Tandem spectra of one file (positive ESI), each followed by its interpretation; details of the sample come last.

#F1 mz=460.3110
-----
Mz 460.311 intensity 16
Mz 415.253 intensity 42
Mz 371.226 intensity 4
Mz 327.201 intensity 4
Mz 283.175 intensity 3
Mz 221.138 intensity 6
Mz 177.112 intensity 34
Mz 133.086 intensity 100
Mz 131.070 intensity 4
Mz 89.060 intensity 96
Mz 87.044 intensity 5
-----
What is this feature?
Tentatively PEG-10EO, CCOCCOCCOCCOCCOCCOCCOCCOCCOCCO (C20H42O10, [M+NH4]+). Class: Organooxygen compounds. (p = 0.55). RT 232 s.
Ranked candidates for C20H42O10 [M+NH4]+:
- 0.55 PEG-10EO, CCOCCOCCOCCOCCOCCOCCOCCOCCOCCO
- 0.45 other
Peaks:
- 460.311 = precursor
- 415.253 = C18H39O10+ (C2H7N lost)
- 221.138 = C10H21O5+
- 177.112 = C8H17O4+
- 133.086 = C6H13O3+
- 131.070 = C6H11O3+
- 89.060 = C4H9O2+
- 87.044 = C4H7O2+

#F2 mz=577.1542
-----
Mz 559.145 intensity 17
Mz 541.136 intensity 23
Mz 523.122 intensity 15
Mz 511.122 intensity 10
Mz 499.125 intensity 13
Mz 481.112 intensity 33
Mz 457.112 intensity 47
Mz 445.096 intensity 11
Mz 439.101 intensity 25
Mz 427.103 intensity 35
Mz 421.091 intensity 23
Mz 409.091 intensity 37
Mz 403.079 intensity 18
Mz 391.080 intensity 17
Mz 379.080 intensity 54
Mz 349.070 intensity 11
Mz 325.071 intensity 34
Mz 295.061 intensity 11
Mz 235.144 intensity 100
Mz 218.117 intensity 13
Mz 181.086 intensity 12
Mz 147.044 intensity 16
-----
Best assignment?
Composition C27H29O14+; not identified further. (p = 1.00). RT 228 s.
Ranked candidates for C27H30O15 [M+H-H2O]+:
- 0.17 Vicenin 2, O=c1cc(-c2ccc(O)cc2)oc2c(C3OC(CO)C(O)C(O)C3O)c(O)c(C3OC(CO)C(O)C(O)C3O)c(O)c12
- 0.09 O=c1c(-c2ccc(O)cc2)coc2c(C3OC(CO)C(O)C(O)C3O)c(O)c(C3OC(CO)C(O)C(O)C3O)c(O)c12
- 0.74 other
Peaks:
- 559.145 = C27H27O13+ (H2O lost)
- 541.136 = C27H25O12+ (2 H2O lost)
- 523.122 = C27H23O11+ (3 H2O lost)
- 499.125 = C25H23O11+ (C2H6O3 lost)
- 481.112 = C25H21O10+ (C2H8O4 lost)
- 457.112 = C23H21O10+
- 427.103 = C22H19O9+
- 409.091 = C22H17O8+
- 379.080 = C21H15O7+
- 349.070 = C20H13O6+
- 325.071 = C18H13O6+
- 295.061 = C17H11O5+
- 181.086 = C10H13O3+
- 147.044 = C9H7O2+

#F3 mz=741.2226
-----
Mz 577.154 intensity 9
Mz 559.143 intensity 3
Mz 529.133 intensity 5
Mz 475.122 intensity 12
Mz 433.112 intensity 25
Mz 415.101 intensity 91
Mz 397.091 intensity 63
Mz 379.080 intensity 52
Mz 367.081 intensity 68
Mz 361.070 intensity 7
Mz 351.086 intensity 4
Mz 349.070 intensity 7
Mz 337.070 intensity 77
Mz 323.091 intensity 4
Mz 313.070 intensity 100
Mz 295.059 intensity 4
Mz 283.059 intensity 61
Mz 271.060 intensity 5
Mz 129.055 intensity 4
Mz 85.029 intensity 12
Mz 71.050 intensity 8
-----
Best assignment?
Tentatively 7-O-[alpha-rhamnosyl-(1->2)-glucosyl]isovitexin, CC1OC(OC2C(Oc3cc4oc(-c5ccc(O)cc5)cc(=O)c4c(O)c3C3OC(CO)C(O)C(O)C3O)OC(CO)C(O)C2O)C(O)C(O)C1O or a related isomer (C33H40O19, [M+H]+). Class: Flavonoids. (p = 0.52). RT 240 s.
Ranked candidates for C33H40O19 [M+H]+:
- 0.21 7-O-[alpha-rhamnosyl-(1->2)-glucosyl]isovitexin, CC1OC(OC2C(Oc3cc4oc(-c5ccc(O)cc5)cc(=O)c4c(O)c3C3OC(CO)C(O)C(O)C3O)OC(CO)C(O)C2O)C(O)C(O)C1O
- 0.04 CC1OC(OCC2OC(Oc3cc4oc(-c5ccc(O)cc5)cc(=O)c4c(O)c3C3OC(CO)C(O)C(O)C3O)C(O)C(O)C2O)C(O)C(O)C1O
- 0.75 other
Peaks:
- 577.154 = C27H29O14+
- 529.133 = C26H25O12+
- 433.112 = C21H21O10+
- 397.091 = C21H17O8+
- 367.081 = C20H15O7+
- 351.086 = C20H15O6+
- 323.091 = C19H15O5+
- 313.070 = C17H13O6+
- 283.059 = C16H11O5+
- 271.060 = C15H11O5+
- 129.055 = C6H9O3+
- 85.029 = C4H5O2+
- 71.050 = C4H7O+

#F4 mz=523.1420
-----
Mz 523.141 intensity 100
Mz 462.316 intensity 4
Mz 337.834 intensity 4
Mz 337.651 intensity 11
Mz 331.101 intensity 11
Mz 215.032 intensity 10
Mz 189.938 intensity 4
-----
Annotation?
Tentatively COc1cc2ccc(=O)oc2cc1OC1OC(COC2OC(C)C(O)C(O)C2O)C(O)C(O)C1O or a related isomer (C22H28O13, [M+Na]+). RT 186 s.

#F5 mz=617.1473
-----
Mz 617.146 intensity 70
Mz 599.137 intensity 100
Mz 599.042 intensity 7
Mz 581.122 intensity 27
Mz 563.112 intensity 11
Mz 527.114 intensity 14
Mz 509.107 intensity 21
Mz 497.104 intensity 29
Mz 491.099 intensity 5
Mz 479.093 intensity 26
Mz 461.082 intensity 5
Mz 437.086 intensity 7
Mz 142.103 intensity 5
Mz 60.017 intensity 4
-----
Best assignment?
Likely Vicenin 2, O=c1cc(-c2ccc(O)cc2)oc2c(C3OC(CO)C(O)C(O)C3O)c(O)c(C3OC(CO)C(O)C(O)C3O)c(O)c12 (C27H30O15, [M+Na]+). Class: Flavonoids. (p = 0.83). RT 228 s.
Ranked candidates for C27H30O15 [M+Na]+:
- 0.83 Vicenin 2, O=c1cc(-c2ccc(O)cc2)oc2c(C3OC(CO)C(O)C(O)C3O)c(O)c(C3OC(CO)C(O)C(O)C3O)c(O)c12
- 0.04 O=c1c(-c2ccc(O)cc2)coc2c(C3OC(CO)C(O)C(O)C3O)c(O)c(C3OC(CO)C(O)C(O)C3O)c(O)c12
- 0.13 other
Peaks:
- 617.146 = precursor
- 599.137 = C27H28NaO14+ (H2O lost)
- 497.104 = C23H22NaO11+
- 491.099 = C26H19O10+
- 437.086 = C21H18NaO9+

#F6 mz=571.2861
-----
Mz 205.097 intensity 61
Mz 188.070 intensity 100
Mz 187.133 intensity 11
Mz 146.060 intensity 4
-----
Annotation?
Tentative formulas, best first: C27H43N2O11+ (score 0.28, explains 82%). RT 198 s.

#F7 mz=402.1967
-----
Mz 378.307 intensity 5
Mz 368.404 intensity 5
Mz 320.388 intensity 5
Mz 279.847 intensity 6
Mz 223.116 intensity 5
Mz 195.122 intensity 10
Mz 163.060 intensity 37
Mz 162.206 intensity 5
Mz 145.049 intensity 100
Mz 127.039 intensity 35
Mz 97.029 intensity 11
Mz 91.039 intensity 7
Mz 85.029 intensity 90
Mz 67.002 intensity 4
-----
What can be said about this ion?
Tentatively CCCOC1OC(CO)C(OC2OC(CO)C(O)C(O)C2O)C(O)C1O or a related isomer (C15H28O11, [M+NH4]+). Class: Organooxygen compounds. (p = 0.52). RT 139 s.
Ranked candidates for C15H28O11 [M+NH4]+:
- 0.12 CCCOC1OC(CO)C(OC2OC(CO)C(O)C(O)C2O)C(O)C1O
- 0.11 CCCOC1OC(COC2OC(CO)C(O)C(O)C2O)C(O)C(O)C1O
- 0.77 other
Peaks:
- 163.060 = C6H11O5+
- 145.049 = C6H9O4+
- 127.039 = C6H7O3+
- 97.029 = C5H5O2+
- 91.039 = C3H7O3+
- 85.029 = C4H5O2+

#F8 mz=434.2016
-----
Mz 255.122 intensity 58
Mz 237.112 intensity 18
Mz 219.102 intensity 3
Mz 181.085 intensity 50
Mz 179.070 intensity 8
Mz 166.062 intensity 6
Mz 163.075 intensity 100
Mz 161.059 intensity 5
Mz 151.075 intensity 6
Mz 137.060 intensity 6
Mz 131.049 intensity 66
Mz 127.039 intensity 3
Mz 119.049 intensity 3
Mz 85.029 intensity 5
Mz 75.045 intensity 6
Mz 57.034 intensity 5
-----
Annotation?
Tentatively COc1cc(C=CCO)ccc1OC(CO)COC1OC(CO)C(O)C(O)C1O or a related isomer (C19H28O10, [M+NH4]+). (p = 0.52). RT 215 s.
Ranked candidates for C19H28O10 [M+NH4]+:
- 0.28 COc1cc(C=CCO)ccc1OC(CO)COC1OC(CO)C(O)C(O)C1O
- 0.13 COc1cc(C=CCOC(CO)COC2OC(CO)C(O)C(O)C2O)ccc1O
- 0.59 other
Peaks:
- 255.122 = C13H19O5+
- 237.112 = C13H17O4+
- 181.085 = C10H13O3+
- 179.070 = C10H11O3+
- 163.075 = C10H11O2+
- 161.059 = C10H9O2+
- 151.075 = C9H11O2+
- 137.060 = C8H9O2+
- 131.049 = C9H7O+
- 85.029 = C4H5O2+
- 75.045 = C3H7O2+
- 57.034 = C3H5O+

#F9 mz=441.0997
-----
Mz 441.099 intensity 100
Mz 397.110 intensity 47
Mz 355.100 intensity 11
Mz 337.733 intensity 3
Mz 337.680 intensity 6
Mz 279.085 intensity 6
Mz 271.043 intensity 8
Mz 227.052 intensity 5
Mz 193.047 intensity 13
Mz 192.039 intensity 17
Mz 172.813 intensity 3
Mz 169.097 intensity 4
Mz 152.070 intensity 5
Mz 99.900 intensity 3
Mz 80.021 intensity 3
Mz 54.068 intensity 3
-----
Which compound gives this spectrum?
C17H22NaO12+; most likely C17H22O12 as [M+Na]+. No structure assigned. RT 202 s.

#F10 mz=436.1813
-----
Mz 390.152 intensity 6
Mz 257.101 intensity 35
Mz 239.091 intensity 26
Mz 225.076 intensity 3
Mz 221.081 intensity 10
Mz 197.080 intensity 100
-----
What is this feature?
C18H30NO11+; most likely C18H26O11 as [M+NH4]+. No structure assigned. (p = 0.88). RT 205 s.
Peaks:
- 257.101 = C12H17O6+
- 239.091 = C12H15O5+
- 221.081 = C12H13O4+
- 197.080 = C10H13O4+

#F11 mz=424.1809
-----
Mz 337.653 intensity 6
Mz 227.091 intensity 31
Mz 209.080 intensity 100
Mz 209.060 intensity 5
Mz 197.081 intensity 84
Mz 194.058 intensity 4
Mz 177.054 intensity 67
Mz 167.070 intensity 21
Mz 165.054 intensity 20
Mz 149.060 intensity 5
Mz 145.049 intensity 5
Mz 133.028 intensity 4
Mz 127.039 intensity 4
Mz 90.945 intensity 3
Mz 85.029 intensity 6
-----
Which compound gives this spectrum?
C17H30NO11+; most likely C17H26O11 as [M+NH4]+. No structure assigned. (p = 1.00). RT 140 s.
Ranked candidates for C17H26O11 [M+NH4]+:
- 0.10 COc1cc(C(O)C(O)CO)cc(OC)c1OC1OC(CO)C(O)C(O)C1O
- 0.90 other
Peaks:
- 227.091 = C11H15O5+
- 209.080 = C11H13O4+
- 209.060 = C14H9O2+
- 197.081 = C10H13O4+
- 177.054 = C10H9O3+
- 167.070 = C9H11O3+
- 165.054 = C9H9O3+
- 149.060 = C9H9O2+
- 145.049 = C6H9O4+
- 85.029 = C4H5O2+

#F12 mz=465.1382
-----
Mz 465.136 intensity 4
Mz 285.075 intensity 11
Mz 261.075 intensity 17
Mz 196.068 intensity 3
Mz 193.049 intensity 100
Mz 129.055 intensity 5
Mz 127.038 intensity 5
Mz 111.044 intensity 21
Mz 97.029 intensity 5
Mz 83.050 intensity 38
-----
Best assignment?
Ion formula probably C22H25O11+. (p = 0.78). RT 219 s.
Peaks:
- 465.136 = precursor
- 285.075 = C16H13O5+
- 193.049 = C10H9O4+
- 129.055 = C6H9O3+
- 127.038 = C6H7O3+
- 111.044 = C6H7O2+
- 97.029 = C5H5O2+
- 83.050 = C5H7O+

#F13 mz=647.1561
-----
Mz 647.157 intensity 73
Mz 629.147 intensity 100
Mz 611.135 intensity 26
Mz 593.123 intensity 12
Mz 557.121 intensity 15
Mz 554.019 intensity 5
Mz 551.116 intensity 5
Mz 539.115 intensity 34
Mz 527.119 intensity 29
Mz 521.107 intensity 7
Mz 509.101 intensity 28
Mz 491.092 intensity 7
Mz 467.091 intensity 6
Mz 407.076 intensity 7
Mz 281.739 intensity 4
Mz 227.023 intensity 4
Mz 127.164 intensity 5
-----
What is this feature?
Tentatively COc1ccc(-c2cc(=O)c3c(O)c(C4OC(CO)C(O)C(O)C4O)c(O)c(C4OC(CO)C(O)C(O)C4O)c3o2)cc1O or a related isomer (C28H32O16, [M+Na]+). (p = 0.51). RT 236 s.
Ranked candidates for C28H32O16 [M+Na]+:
- 0.19 3,8-Di-C-glucopyranosyldiosmetin, COc1ccc(-c2oc3c(C4OC(CO)C(O)C(O)C4O)c(O)cc(O)c3c(=O)c2C2OC(CO)C(O)C(O)C2O)cc1O
- 0.10 COc1cc(-c2cc(=O)c3c(O)c(C4OC(CO)C(O)C(O)C4O)c(O)c(C4OC(CO)C(O)C(O)C4O)c3o2)ccc1O
- 0.10 COc1ccc(-c2cc(=O)c3c(O)c(C4OC(CO)C(O)C(O)C4O)c(O)c(C4OC(CO)C(O)C(O)C4O)c3o2)cc1O
- 0.04 COc1ccc(-c2oc3c(C4OC(CO)C(O)C(O)C4O)c(O)c(C4OC(CO)C(O)C(O)C4O)c(O)c3c(=O)c2O)cc1
- 0.57 other
Peaks:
- 647.157 = precursor
- 629.147 = C28H30NaO15+ (H2O lost)
- 527.119 = C26H23O12+

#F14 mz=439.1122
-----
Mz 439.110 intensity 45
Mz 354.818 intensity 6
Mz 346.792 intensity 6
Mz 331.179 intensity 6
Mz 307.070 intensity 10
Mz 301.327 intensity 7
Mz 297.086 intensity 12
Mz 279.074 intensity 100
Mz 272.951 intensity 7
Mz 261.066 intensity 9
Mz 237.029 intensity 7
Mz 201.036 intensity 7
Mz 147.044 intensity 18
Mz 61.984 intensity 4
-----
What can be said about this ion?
Tentative formulas, best first: C14H23N4O10S+ (score 0.26, explains 67%). RT 152 s.

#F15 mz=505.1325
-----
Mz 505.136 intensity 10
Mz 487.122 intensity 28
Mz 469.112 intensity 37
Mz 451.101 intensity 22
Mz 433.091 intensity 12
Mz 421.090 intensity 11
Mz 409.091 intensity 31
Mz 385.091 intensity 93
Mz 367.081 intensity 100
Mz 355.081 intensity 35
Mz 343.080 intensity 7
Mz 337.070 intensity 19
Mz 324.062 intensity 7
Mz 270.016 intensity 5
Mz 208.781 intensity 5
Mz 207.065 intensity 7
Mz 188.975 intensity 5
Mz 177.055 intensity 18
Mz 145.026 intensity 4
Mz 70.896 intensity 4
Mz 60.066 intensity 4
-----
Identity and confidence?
Ion formula probably C24H25O12+. RT 237 s.

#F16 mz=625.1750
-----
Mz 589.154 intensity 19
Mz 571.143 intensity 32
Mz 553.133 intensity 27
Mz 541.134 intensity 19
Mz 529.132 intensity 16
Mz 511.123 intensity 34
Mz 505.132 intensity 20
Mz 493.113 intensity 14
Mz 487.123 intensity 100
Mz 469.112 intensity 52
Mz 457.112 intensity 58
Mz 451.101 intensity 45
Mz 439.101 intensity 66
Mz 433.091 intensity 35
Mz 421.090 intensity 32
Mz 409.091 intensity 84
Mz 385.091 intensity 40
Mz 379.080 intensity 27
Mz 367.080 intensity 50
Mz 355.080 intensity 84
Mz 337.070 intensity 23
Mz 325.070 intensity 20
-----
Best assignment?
Composition C28H33O16+; not identified further. RT 235 s.

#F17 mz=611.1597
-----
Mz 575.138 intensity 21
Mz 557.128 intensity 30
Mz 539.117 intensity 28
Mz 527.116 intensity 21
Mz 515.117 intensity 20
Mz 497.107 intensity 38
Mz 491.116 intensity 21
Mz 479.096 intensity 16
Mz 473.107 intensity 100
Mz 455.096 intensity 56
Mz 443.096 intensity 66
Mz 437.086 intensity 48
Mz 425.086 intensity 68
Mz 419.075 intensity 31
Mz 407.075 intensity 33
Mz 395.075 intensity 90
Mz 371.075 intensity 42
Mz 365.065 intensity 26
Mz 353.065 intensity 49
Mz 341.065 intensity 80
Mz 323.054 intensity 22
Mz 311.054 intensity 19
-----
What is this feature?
Composition C27H31O16+; not identified further. RT 216 s.

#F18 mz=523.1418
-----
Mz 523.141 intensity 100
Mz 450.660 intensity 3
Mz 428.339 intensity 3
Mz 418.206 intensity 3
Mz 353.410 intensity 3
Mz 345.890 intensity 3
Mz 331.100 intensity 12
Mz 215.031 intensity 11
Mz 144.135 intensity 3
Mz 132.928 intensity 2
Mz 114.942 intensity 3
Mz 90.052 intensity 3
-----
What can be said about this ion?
Tentatively COc1cc2ccc(=O)oc2cc1OC1OC(COC2OC(C)C(O)C(O)C2O)C(O)C(O)C1O or a related isomer (C22H28O13, [M+Na]+). RT 153 s.

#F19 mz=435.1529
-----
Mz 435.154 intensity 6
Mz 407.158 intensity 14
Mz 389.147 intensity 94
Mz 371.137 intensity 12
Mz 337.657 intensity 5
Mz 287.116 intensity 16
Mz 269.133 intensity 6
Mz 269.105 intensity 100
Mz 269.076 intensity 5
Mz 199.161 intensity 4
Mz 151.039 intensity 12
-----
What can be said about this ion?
Reads as metal adduct ion. (p = 0.74). RT 206 s.

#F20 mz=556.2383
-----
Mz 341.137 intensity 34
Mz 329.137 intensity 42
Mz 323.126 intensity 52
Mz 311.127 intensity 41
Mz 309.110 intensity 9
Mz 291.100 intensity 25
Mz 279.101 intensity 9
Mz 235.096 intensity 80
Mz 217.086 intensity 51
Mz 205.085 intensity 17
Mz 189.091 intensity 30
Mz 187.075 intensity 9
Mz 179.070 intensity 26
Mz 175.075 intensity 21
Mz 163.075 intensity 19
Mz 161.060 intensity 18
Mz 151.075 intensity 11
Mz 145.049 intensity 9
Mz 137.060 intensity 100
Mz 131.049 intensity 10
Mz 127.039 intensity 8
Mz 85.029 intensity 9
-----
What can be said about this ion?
Tentatively COc1cc(C2OCC(C(O)c3ccc(OC4OC(CO)C(O)C(O)C4O)c(OC)c3)C2CO)ccc1O or a related isomer (C26H34O12, [M+NH4]+). Class: Lignan glycosides. (p = 0.51). RT 231 s.
Peaks:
- 279.101 = C18H15O3+
- 235.096 = C13H15O4+
- 217.086 = C13H13O3+
- 205.085 = C12H13O3+
- 189.091 = C12H13O2+
- 187.075 = C12H11O2+
- 179.070 = C10H11O3+
- 175.075 = C11H11O2+
- 163.075 = C10H11O2+
- 161.060 = C10H9O2+
- 151.075 = C9H11O2+
- 145.049 = C6H9O4+
- 137.060 = C8H9O2+
- 131.049 = C9H7O+
- 127.039 = C6H7O3+
- 85.029 = C4H5O2+

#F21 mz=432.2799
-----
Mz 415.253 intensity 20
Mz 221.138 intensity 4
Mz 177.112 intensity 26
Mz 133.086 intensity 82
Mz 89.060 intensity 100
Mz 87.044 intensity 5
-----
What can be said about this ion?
Likely Nonaethylene glycol, OCCOCCOCCOCCOCCOCCOCCOCCOCCO (C18H38O10, [M+NH4]+). Class: Organooxygen compounds. (p = 0.88). RT 233 s.
Ranked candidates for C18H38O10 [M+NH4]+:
- 0.88 Nonaethylene glycol, OCCOCCOCCOCCOCCOCCOCCOCCOCCO
- 0.12 other
Peaks:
- 415.253 = C18H39O10+ (NH3 lost)
- 221.138 = C10H21O5+ from *CCOCCOCCOCCOCCO
- 177.112 = C8H17O4+ from *CCOCCOCCOCCO
- 133.086 = C6H13O3+ from *CCOCCOCCO
- 89.060 = C4H9O2+ from *CCOCCO
- 87.044 = C4H7O2+

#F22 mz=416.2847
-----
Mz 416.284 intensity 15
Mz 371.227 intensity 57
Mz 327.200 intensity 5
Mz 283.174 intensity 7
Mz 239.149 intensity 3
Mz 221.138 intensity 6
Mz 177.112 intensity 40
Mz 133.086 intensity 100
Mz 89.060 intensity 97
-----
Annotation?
C18H42NO9+; most likely C18H38O9 as [M+NH4]+. No structure assigned. Class: Organooxygen compounds. (p = 0.84). RT 224 s.
Ranked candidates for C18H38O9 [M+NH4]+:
- 0.41 3,6,9,12,15,18,21,24-octaoxahexacosan-1-ol, CCOCCOCCOCCOCCOCCOCCOCCOCCO
- 0.59 other
Peaks:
- 416.284 = precursor
- 371.227 = C16H35O9+ (C2H7N lost)
- 221.138 = C10H21O5+
- 177.112 = C8H17O4+
- 133.086 = C6H13O3+
- 89.060 = C4H9O2+

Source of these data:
Organism or sample type: Citrus limonia
Instrument: Orbitrap Fusion
Study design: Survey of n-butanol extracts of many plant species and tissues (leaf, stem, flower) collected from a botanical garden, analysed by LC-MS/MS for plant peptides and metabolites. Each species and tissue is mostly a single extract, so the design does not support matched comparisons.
Material: stem
Setting: botanical garden, adult live plants
Title: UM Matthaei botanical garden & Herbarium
